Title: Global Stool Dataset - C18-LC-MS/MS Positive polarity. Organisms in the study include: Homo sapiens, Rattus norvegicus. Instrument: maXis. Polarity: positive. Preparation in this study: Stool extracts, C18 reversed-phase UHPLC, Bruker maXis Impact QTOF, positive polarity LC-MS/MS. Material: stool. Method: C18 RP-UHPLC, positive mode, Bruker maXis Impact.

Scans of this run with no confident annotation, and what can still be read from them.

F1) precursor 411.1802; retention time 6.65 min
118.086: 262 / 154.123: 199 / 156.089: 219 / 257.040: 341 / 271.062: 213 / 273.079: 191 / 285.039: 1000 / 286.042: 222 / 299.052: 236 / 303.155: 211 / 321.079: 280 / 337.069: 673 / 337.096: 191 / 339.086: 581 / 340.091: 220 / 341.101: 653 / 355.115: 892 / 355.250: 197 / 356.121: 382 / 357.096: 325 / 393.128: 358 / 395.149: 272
Tentatively 3-isomangostin, COc1c(O)cc2oc3cc4c(c(O)c3c(=O)c2c1CC=C(C)C)CCC(C)(C)O4 or a related isomer (C24H26O6, [M+H]+). Much of the strong signal is not assigned to this ion.

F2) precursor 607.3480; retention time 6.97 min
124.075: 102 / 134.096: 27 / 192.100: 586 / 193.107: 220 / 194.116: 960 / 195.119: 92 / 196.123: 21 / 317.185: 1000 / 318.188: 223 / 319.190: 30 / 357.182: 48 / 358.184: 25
Tentative composition C34H47N4O6+.
Structure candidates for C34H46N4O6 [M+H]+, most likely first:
CCC1=C(C)C(Cc2[nH]c(C(C)c3[nH]c(CC4NC(=O)C(C)=C4CC)c(C)c3CCC(=O)O)c(CCC(=O)O)c2C)NC1=O (in silico) (0.12)
something else (0.88)
Peaks:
357.182: C25H25O2+
317.185: C18H25N2O3+
194.116: C11H16NO2+
192.100: C11H14NO2+
124.075: C7H10NO+

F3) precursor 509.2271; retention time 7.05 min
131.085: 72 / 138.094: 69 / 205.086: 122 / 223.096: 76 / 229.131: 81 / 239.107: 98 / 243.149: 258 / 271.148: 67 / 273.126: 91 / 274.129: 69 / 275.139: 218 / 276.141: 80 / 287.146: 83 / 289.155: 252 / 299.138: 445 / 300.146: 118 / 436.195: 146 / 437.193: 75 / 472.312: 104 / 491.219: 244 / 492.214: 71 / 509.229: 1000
Tentative formulas, best first: C28H33N2O7+ (84% of fragment height). Low-mass fragments fit 131.085 C10H11+.
